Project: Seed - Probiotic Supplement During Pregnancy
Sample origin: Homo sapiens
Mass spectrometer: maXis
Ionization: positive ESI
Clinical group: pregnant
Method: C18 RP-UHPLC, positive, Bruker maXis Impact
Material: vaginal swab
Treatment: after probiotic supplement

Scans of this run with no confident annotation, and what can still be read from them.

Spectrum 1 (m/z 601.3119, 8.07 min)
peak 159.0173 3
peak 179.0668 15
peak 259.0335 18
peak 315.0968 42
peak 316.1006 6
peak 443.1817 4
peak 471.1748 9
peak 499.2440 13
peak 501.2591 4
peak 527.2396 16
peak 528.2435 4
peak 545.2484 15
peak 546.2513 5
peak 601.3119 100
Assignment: Ion C28H51NaO10P+, likely [M+Na]+ of C28H51O10P; structure open.
Fragment ions: 159.0173 = C4H9NaO3P+ | 179.0668 = C8H12NaO3+ | 443.1817 = C19H33NaO8P+ | 471.1748 = C20H33NaO9P+ | 527.2396 = C24H41NaO9P+ (loss of C4H10O) | 545.2484 = C24H43NaO10P+ (loss of C4H8) | 601.3119 = precursor

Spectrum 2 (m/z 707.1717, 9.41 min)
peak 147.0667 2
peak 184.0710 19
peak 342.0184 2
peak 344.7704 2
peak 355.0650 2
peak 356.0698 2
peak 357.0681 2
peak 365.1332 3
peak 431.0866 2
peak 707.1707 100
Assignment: Likely siloxane background ion. A better scan would help confirm this.

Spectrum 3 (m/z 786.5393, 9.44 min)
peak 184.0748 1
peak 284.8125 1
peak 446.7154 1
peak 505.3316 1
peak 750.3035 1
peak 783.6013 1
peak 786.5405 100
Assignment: Best ion formula, uncertain: C44H78NNaO7P+. Another ion of the same compound would help confirm this.

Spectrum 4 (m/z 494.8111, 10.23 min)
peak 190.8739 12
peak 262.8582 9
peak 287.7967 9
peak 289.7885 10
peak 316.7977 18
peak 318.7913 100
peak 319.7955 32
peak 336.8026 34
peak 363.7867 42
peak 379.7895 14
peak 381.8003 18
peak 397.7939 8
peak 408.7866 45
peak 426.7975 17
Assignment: Likely inorganic or metal-containing ion.

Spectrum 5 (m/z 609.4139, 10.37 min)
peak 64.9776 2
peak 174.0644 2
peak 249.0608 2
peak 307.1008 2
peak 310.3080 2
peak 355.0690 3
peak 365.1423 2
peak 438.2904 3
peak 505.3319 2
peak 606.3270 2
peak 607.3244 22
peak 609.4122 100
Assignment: Likely siloxane background ion. A better scan would help confirm this.

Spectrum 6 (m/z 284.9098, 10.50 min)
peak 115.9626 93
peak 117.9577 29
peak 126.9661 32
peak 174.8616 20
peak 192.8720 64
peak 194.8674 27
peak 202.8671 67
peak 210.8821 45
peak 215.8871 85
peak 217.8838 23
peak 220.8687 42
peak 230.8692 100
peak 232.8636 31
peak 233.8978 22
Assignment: Likely inorganic or metal-containing ion.

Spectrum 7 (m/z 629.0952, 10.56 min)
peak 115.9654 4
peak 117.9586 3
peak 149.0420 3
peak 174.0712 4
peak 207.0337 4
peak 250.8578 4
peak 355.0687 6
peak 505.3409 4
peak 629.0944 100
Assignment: Likely siloxane background ion. A better scan would help confirm this.

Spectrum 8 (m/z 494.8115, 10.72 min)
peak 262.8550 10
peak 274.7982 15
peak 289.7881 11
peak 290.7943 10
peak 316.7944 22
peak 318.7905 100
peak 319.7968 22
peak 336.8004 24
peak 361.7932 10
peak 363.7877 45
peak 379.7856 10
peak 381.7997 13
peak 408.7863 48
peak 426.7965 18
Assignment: Likely inorganic or metal-containing ion.

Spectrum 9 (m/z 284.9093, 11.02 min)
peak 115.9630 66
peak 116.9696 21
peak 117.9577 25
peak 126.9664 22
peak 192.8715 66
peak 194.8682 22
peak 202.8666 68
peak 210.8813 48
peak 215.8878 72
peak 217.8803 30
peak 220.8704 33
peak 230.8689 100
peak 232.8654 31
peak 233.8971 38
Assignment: Likely inorganic or metal-containing ion.

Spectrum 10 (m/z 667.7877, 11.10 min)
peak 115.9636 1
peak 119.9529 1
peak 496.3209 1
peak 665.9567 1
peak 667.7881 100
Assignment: Likely inorganic or metal-containing ion. A better scan would help confirm this.

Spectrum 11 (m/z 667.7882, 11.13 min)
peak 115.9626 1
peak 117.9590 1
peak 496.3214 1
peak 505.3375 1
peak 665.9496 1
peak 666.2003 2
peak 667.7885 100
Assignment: Likely inorganic or metal-containing ion. A better scan would help confirm this.

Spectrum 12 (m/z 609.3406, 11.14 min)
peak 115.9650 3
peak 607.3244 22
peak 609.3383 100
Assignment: Best ion formula, uncertain: C34H50NaO8+. A better scan would help confirm this.

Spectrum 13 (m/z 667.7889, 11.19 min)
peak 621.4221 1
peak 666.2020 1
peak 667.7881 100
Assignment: Likely inorganic or metal-containing ion. A better scan would help confirm this.

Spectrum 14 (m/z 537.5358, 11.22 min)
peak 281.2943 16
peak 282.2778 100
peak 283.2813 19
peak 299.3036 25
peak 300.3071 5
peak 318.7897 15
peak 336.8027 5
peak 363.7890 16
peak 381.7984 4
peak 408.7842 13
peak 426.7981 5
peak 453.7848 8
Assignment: [M+H]+ of C34H68N2O2; a weak lead is N-[2-(hexadecanoylamino)ethyl]hexadecanamide, CCCCCCCCCCCCCCCC(=O)NCCNC(=O)CCCCCCCCCCCCCCC or something close to it. Likely class: Fatty Acyls.
Fragment ions: 281.2943 = C18H37N2+ | 282.2778 = C18H36NO+ | 299.3036 = C18H39N2O+
Candidates for C34H68N2O2 [M+H]+, with the chance of each: N-[2-(hexadecanoylamino)ethyl]hexadecanamide, CCCCCCCCCCCCCCCC(=O)NCCNC(=O)CCCCCCCCCCCCCCC: 0.65 | none of these: 0.35

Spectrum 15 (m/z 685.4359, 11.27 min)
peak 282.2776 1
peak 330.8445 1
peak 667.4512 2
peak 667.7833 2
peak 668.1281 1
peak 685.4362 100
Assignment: Best ion formula, uncertain: C42H63NaO4P+. Another ion of the same compound would help confirm this.

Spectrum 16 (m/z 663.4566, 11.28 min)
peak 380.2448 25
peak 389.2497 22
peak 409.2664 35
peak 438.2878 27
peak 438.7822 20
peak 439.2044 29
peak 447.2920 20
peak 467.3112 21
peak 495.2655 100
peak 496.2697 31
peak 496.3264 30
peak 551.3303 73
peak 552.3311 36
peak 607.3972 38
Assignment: [M+H]+ of C42H63O4P, probably Tris(2,4-di-tert-butylphenyl)phosphate, CC(C)(C)c1ccc(OP(=O)(Oc2ccc(C(C)(C)C)cc2C(C)(C)C)Oc2ccc(C(C)(C)C)cc2C(C)(C)C)c(C(C)(C)C)c1.
Fragment ions: 439.2044 = C26H32O4P+ | 495.2655 = C30H40O4P+ | 551.3303 = C34H48O4P+ | 607.3972 = C38H56O4P+ (loss of C4H8)
Candidates for C42H63O4P [M+H]+, with the chance of each: Tris(2,4-di-tert-butylphenyl)phosphate, CC(C)(C)c1ccc(OP(=O)(Oc2ccc(C(C)(C)C)cc2C(C)(C)C)Oc2ccc(C(C)(C)C)cc2C(C)(C)C)c(C(C)(C)C)c1: 0.74 | none of these: 0.26

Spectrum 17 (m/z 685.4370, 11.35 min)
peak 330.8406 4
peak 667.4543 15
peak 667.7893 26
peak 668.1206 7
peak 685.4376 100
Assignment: Best ion formula, uncertain: C42H63NaO4P+. Another ion of the same compound would help confirm this.

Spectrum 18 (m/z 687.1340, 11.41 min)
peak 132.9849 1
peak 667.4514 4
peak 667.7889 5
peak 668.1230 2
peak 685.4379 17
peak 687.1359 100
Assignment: Likely inorganic or metal-containing ion. A better scan would help confirm this.

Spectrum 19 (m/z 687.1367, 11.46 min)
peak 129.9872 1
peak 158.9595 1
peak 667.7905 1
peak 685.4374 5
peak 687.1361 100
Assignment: Likely inorganic or metal-containing ion. A better scan would help confirm this.

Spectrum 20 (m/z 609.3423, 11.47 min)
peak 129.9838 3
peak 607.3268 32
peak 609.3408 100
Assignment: Best ion formula, uncertain: C34H50NaO8+. A better scan would help confirm this.

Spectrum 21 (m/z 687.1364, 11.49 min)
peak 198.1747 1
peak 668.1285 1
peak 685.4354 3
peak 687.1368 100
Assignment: Likely inorganic or metal-containing ion. A better scan would help confirm this.

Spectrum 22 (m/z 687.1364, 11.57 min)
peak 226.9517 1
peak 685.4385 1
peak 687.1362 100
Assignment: Likely inorganic or metal-containing ion. A better scan would help confirm this.

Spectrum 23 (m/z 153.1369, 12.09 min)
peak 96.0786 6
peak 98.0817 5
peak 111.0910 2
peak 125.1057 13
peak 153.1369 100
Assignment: Ion formula C9H17N2+; adduct and structure open. Likely class: Azepanes. A better scan would help confirm this.
Fragment ions: 111.0910 = C6H11N2+ (loss of C3H6) | 125.1057 = C7H13N2+ (loss of C2H4)

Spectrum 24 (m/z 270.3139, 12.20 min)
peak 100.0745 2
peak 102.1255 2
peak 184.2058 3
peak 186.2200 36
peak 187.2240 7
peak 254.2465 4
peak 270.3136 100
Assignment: Ion formula C18H40N+; adduct and structure open. Likely class: Organonitrogen compounds. A better scan would help confirm this.
Fragment ions: 184.2058 = C12H26N+ (loss of C6H14) | 186.2200 = C12H28N+ (loss of C6H12) | 270.3136 = precursor

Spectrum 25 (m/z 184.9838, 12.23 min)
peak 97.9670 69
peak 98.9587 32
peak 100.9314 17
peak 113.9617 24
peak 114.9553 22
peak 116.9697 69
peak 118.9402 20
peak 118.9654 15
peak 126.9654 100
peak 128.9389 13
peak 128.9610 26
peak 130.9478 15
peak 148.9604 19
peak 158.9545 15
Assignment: Likely inorganic or metal-containing ion.

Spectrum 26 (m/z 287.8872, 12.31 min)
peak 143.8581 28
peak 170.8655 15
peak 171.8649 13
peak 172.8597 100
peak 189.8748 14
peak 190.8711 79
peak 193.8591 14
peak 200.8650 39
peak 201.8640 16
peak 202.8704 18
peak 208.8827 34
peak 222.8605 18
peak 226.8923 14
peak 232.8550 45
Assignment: Likely inorganic or metal-containing ion.

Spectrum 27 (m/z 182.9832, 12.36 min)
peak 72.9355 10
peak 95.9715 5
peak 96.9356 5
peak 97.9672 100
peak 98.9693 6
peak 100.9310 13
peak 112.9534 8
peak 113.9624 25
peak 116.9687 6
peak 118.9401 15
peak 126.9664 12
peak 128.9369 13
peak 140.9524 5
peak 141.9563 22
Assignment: Likely inorganic or metal-containing ion.
